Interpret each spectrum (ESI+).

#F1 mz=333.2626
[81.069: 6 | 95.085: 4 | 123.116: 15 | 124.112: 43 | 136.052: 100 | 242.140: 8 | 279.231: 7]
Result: Small ions: 124.112 C8H14N+, 81.069 C6H9+. It comes off at 570 s.

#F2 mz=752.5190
[81.069: 4 C6H9+ | 83.085: 3 C6H11+ | 95.085: 11 C7H11+ | 97.101: 5 C7H13+ | 109.100: 5 C8H13+ | 113.096: 12 C7H13O+ | 120.966: 47 | 121.102: 7 C9H13+ | 135.115: 5 | 149.131: 4 C11H17+ | 178.024: 10 C3H10NNaO4P+ | 195.003: 3 C3H9NaO6P+ | 233.226: 6 C17H29+ | 427.221: 5 | 575.503: 21 | 576.505: 7 | 597.486: 10 | 598.493: 6 | 695.461: 4 C37H69NaO8P+ (C3H7N lost) | 752.520: 100 C40H76NNaO8P+ precursor]
Result: Ion formula C40H76NNaO8P+; adduct and structure open. Likely class: Glycerophospholipids. It comes off at 1038 s.

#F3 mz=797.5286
[95.085: 5 C7H11+ | 195.002: 100 C3H9NaO6P+ | 797.528: 54 C42H79NaO10P+ precursor]
Result: Best ion formula, uncertain: C42H79NaO10P+. It comes off at 1217 s.

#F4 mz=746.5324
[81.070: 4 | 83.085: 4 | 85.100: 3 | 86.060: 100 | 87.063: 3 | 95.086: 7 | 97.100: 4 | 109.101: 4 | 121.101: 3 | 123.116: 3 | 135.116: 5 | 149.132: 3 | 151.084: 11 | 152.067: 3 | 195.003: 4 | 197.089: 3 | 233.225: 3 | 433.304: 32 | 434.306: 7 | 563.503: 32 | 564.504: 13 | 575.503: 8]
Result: Small ions: 95.086 C7H11+, 86.060 C4H8NO+. It comes off at 1221 s.

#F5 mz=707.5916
[70.065: 26 C4H8N+ | 71.069: 2 | 81.069: 2 | 83.085: 2 | 95.085: 2 | 97.100: 3 | 109.101: 1 | 112.075: 100 C6H10NO+ | 113.078: 7 | 115.086: 10 C5H11N2O+ | 116.070: 4 C5H10NO2+ | 121.101: 2 | 129.102: 9 C6H13N2O+ | 135.117: 2 | 157.097: 4 | 175.107: 69 C7H15N2O3+ | 176.110: 5 | 237.222: 2 | 336.326: 3 | 351.301: 4 | 372.349: 3 | 393.311: 4 | 411.321: 30 C23H43N2O4+ | 412.325: 7 | 429.331: 8 C23H45N2O5+ | 707.591: 40 C42H79N2O6+ precursor]
Result: Likely formula C42H78N2O6 ([M+H]+, ion C42H79N2O6+). It comes off at 1300 s.

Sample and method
Organism or sample type: Burkholderia cenocepacia
Instrument: impact II
Preparation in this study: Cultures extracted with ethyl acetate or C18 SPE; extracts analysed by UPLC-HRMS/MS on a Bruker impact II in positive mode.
Run details: method: positive mode, impact II; extract: ethyl acetate; medium: M9 minimal medium; strain: J2315
Title: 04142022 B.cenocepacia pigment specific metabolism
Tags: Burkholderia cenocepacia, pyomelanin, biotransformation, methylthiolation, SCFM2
